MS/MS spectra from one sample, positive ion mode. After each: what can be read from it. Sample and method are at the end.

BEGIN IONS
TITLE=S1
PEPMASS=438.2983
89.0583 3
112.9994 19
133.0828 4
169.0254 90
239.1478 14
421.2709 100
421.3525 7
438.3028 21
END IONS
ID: Ion formula probably C21H45NO6P+. The call may need more than this one scan. It comes off at 204 s.
Peak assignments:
- 112.9994 CH6O4P+
- 169.0254 C4H10O5P+
- 421.2709 C21H42O6P+ loss of NH3
- 438.3028 C21H45NO6P+ (precursor)

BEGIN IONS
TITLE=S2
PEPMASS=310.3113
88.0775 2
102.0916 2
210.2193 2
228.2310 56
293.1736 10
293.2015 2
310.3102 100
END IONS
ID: Tentatively N-cyclohexyltetradecanamide, CCCCCCCCCCCCCC(=O)NC1CCCCC1 or a related isomer (C20H39NO, [M+H]+). It comes off at 201 s.
Peak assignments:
- 228.2310 C14H30NO+ loss of C6H10
- 310.3102 C20H40NO+ (precursor)
Chance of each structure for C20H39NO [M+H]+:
- 63% N-cyclohexyltetradecanamide, CCCCCCCCCCCCCC(=O)NC1CCCCC1
- 37% not listed

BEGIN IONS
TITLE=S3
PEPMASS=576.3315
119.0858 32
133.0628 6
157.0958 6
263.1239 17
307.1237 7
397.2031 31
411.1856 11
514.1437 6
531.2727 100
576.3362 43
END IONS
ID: Losses from the precursor: C2H7N to 531.2727. Small ions: 119.0858 C9H11+. No formula scored well. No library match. It comes off at 189 s.

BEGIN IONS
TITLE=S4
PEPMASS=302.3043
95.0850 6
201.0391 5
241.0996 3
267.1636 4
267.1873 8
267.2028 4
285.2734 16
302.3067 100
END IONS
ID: Ion formula probably C18H40NO2+. It comes off at 198 s.

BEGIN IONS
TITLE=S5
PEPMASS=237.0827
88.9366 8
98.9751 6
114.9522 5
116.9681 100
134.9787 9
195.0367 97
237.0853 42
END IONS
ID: Likely calcium adduct ion: CaC8H21O3S+. It comes off at 183 s.

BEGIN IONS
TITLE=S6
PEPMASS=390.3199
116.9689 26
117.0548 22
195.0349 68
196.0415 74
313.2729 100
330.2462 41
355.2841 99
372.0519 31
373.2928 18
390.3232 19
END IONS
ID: Likely formula C21H40O5 ([M+NH4]+, ion C21H44NO5+). It comes off at 199 s.

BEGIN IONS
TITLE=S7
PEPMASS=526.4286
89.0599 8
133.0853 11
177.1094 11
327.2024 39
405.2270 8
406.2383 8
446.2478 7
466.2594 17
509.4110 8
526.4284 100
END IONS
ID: Ion formula probably C27H60NO8+. A better scan would help confirm this. It comes off at 197 s.

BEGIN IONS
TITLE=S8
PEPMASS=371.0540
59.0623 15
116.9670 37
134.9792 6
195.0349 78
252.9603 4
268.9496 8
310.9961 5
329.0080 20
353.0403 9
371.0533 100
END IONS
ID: Reads as metal adduct ion. It comes off at 175 s.

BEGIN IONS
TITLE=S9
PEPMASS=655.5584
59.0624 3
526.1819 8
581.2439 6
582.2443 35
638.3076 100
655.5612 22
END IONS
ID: Ion formula probably C38H75N2O6+. Another ion of the same compound would help confirm this. Some main peaks are unassigned, so the spectrum may be mixed. It comes off at 179 s.

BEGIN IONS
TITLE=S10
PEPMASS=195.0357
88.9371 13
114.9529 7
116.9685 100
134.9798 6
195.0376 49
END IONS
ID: Reads as inorganic or metal-containing ion. It comes off at 180 s.

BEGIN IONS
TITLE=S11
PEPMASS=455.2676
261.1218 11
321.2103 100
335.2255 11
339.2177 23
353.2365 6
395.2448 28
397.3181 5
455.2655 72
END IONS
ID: Candidate ion formulas, none certain: C22H39N4O4S+ (89% of fragment height). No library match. It comes off at 183 s.

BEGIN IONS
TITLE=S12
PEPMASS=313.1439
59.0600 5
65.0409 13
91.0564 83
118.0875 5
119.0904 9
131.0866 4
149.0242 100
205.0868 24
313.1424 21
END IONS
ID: Likely Benzyl butyl phthalate, CCCCOC(=O)c1ccccc1C(=O)OCc1ccccc1 or a close isomer (C19H20O4, [M+H]+). Likely class: Benzene and substituted derivatives. A better scan would help confirm this. It comes off at 193 s.
Peak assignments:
- 149.0242 C8H5O3+
- 205.0868 C12H13O3+
- 313.1424 C19H21O4+ (precursor)
Chance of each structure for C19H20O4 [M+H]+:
- 79% Benzyl butyl phthalate, CCCCOC(=O)c1ccccc1C(=O)OCc1ccccc1
- 21% not listed

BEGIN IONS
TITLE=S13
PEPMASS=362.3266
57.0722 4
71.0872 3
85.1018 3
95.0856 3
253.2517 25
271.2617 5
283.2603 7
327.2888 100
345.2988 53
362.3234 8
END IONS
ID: Likely the lipid MG 17:0 (C20H40O4, [M+NH4]+). It comes off at 193 s.
Peak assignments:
- 253.2517 C17H33O+
- 271.2617 C17H35O2+ loss of C3H9NO2
- 327.2888 C20H39O3+ loss of H2O + NH3
- 345.2988 C20H41O4+ loss of NH3
- 362.3234 C20H44NO4+ (precursor)

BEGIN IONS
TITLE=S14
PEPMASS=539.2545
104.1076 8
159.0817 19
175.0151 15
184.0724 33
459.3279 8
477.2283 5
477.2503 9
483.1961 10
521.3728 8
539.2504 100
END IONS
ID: Small ions: 104.1076 C5H14NO+. Commonly read as 104.1076 (choline), though other structures fit. No formula scored well. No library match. It comes off at 184 s.

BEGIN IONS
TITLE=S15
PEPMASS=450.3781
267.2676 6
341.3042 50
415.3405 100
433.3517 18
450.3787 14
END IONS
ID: Tentatively 3-(2,3-Dihydroxypropoxy)-2-hydroxypropyl stearate, CCCCCCCCCCCCCCCCCC(=O)OCC(O)COCC(O)CO or a related isomer (C24H48O6, [M+NH4]+). Likely class: Glycerolipids. It comes off at 204 s.
Peak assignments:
- 341.3042 C21H41O3+
- 415.3405 C24H47O5+ loss of H2O + NH3
- 433.3517 C24H49O6+ loss of NH3
- 450.3787 C24H52NO6+ (precursor)
Chance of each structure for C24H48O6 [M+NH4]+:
- 65% 3-(2,3-Dihydroxypropoxy)-2-hydroxypropyl stearate, CCCCCCCCCCCCCCCCCC(=O)OCC(O)COCC(O)CO
- 9% CC(C)CCCCCCCCCCCCCCC(=O)OCC(O)COCC(O)CO
- 4% CCCCCCCCCCCCCCCCCC(=O)OC(CO)COCC(O)CO
- 4% [2-(2,3-dihydroxypropoxy)-3-hydroxypropyl] octadecanoate, CCCCCCCCCCCCCCCCCC(=O)OCC(CO)OCC(O)CO
- 18% not listed

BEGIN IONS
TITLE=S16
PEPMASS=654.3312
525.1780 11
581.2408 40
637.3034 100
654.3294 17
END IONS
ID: [M+NH4]+ of C33H50O8P2; best candidate, uncertain: CC(C)(C)c1ccc(OP2(=O)OCC3(CO2)COP(=O)(Oc2ccc(C(C)(C)C)cc2C(C)(C)C)OC3)c(C(C)(C)C)c1. It comes off at 172 s.
Peak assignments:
- 525.1780 C25H35O8P2+
- 581.2408 C29H43O8P2+ loss of C4H11N
- 637.3034 C33H51O8P2+ loss of NH3
- 654.3294 C33H54NO8P2+ (precursor)
Chance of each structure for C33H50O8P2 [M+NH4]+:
- 63% CC(C)(C)c1ccc(OP2(=O)OCC3(CO2)COP(=O)(Oc2ccc(C(C)(C)C)cc2C(C)(C)C)OC3)c(C(C)(C)C)c1
- 37% not listed

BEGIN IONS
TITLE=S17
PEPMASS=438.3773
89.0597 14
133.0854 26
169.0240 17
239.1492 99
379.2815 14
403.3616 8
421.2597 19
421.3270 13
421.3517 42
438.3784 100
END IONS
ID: Likely formula C23H48O6 ([M+NH4]+, ion C23H52NO6+). Likely class: Organooxygen compounds. A better scan would help confirm this. It comes off at 181 s.
Peak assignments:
- 239.1492 C10H23O6+
- 421.3517 C23H49O6+ loss of NH3
- 438.3784 C23H52NO6+ (precursor)
Chance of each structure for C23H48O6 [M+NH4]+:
- 34% 2-[2-[2-[2-(2-tridecoxyethoxy)ethoxy]ethoxy]ethoxy]ethanol, CCCCCCCCCCCCCOCCOCCOCCOCCOCCO
- 66% not listed

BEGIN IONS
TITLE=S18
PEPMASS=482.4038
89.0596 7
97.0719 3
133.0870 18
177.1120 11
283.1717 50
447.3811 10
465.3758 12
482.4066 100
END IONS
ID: Likely formula C25H52O7 ([M+NH4]+, ion C25H56NO7+). It comes off at 189 s.

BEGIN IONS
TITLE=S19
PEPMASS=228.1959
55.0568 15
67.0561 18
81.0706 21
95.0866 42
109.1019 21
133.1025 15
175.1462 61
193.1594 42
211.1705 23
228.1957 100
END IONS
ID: Ion formula C13H26NO2+; adduct and structure open. Likely class: Fatty Acyls. It comes off at 203 s.
Peak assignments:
- 81.0706 C6H9+
- 95.0866 C7H11+
- 109.1019 C8H13+
- 193.1594 C13H21O+ loss of H2O + NH3
- 211.1705 C13H23O2+ loss of NH3
- 228.1957 C13H26NO2+ (precursor)

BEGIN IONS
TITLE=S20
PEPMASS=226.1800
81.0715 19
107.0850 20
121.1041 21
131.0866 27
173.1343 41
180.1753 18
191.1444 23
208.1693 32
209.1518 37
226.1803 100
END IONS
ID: Likely formula C13H23NO2 ([M+H]+, ion C13H24NO2+). It comes off at 188 s.

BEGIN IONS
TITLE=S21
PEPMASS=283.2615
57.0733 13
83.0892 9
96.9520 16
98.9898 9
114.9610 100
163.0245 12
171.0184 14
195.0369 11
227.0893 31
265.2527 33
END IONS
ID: Ion formula C18H35O2+; adduct and structure open. Possibly formed in the source. Some main peaks are unassigned, so the spectrum may be mixed. It comes off at 188 s.

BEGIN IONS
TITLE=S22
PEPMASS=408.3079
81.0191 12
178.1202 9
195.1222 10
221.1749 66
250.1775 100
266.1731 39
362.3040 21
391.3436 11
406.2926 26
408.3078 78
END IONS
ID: Ion formula probably C24H42NO4+. A better scan would help confirm this. It comes off at 186 s.

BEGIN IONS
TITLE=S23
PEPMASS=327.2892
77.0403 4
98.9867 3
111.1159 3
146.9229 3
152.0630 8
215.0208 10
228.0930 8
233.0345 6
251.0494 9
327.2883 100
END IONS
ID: Ion formula probably C20H39O3+. Another ion of the same compound would help confirm this. It comes off at 203 s.

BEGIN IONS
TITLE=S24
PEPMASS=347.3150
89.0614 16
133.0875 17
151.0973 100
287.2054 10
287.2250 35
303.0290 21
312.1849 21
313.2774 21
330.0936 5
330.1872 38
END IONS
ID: Ion formula C20H43O4+; adduct and structure open. Another ion of the same compound would help confirm this. It comes off at 170 s.

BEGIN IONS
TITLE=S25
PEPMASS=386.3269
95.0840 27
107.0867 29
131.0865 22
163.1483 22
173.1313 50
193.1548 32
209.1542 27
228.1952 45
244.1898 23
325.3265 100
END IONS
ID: Small ions: 163.1483 C12H19+, 131.0865 C10H11+, 107.0867 C8H11+. No formula scored well. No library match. It comes off at 191 s.

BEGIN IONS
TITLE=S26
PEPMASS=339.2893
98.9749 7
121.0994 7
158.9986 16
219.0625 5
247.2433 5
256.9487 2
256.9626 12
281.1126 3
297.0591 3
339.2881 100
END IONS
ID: Ion formula probably C21H39O3+. A better scan would help confirm this. It comes off at 183 s.

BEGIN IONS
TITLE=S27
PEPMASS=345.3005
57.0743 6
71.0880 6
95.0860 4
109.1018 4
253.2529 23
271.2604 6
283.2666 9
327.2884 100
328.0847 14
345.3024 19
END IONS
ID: A weak lead: MG 17:0, C20H40O4, [M+H]+. A better scan would help confirm this. It comes off at 193 s.
Peak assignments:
- 95.0860 C7H11+
- 109.1018 C8H13+
- 253.2529 C17H33O+ loss of C3H8O3
- 327.2884 C20H39O3+ loss of H2O
- 345.3024 C20H41O4+ (precursor)

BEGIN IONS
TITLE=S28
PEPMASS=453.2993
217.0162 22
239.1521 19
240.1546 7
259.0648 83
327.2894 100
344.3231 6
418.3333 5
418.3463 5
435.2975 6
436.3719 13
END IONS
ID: Ion formula probably C22H46O7P+. A better scan would help confirm this. It comes off at 202 s.

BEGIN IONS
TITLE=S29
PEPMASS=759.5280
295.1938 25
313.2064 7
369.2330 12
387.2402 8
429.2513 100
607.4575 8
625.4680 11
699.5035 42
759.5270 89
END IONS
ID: A weak lead: PC 32:4;O, C40H72NO9P, [M+NH4]+. A better scan would help confirm this. It comes off at 169 s.
Peak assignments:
- 699.5035 C38H72N2O7P+ loss of C2H4O2
- 759.5270 C40H76N2O9P+ (precursor)

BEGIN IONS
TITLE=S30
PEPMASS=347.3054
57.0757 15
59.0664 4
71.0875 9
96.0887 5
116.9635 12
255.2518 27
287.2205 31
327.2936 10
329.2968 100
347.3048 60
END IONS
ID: Tentatively didecylphosphinic acid, CCCCCCCCCCP(=O)(O)CCCCCCCCCC or a related isomer (C20H43O2P, [M+H]+). A better scan would help confirm this. It comes off at 198 s.
Chance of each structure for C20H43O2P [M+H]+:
- 53% didecylphosphinic acid, CCCCCCCCCCP(=O)(O)CCCCCCCCCC
- 47% not listed

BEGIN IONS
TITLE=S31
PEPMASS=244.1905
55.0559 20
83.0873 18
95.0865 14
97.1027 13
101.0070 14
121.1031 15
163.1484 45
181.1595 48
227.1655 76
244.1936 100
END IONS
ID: Losses from the precursor: NH3 to 227.1655. Candidate ion formulas, none certain: C13H26NO3+ (56% of fragment height). If right, neutral C13H25NO3, [M+H]+. If C13H26NO3+: main product ions: 227.1655 C13H23O3+, 181.1595 C12H21O+, 163.1484 C12H19+, 95.0865 C7H11+. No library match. It comes off at 201 s.

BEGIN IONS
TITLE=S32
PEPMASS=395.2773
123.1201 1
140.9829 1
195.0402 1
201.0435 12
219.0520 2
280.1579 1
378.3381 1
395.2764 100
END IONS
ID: Ion formula C21H40NaO5+; adduct and structure open. Another ion of the same compound would help confirm this. It comes off at 199 s.

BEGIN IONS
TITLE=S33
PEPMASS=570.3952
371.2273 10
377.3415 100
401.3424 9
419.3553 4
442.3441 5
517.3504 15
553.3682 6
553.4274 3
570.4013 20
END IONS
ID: Tentatively CCCCCCCCCCCCCCCCCCCc1cc(O)cc(OC2OC(C(=O)O)C(O)C(O)C2O)c1 or a related isomer (C31H52O8, [M+NH4]+). It comes off at 182 s.
Peak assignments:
- 377.3415 C25H45O2+
- 401.3424 C27H45O2+
- 517.3504 C31H49O6+ loss of 2 H2O + NH3
- 570.4013 C31H56NO8+ (precursor)
Chance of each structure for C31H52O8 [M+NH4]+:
- 69% CCCCCCCCCCCCCCCCCCCc1cc(O)cc(OC2OC(C(=O)O)C(O)C(O)C2O)c1
- 31% not listed

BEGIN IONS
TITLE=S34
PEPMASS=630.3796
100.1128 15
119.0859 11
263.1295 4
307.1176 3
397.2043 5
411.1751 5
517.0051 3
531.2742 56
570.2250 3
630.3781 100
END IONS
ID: Small ions: 119.0859 C9H11+, 100.1128 C6H14N+. No formula scored well. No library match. It comes off at 177 s.

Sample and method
Organism: Homo sapiens
Clinical group: healthy control
Material: fasted plasma
Method: positive mode QTOF
Title: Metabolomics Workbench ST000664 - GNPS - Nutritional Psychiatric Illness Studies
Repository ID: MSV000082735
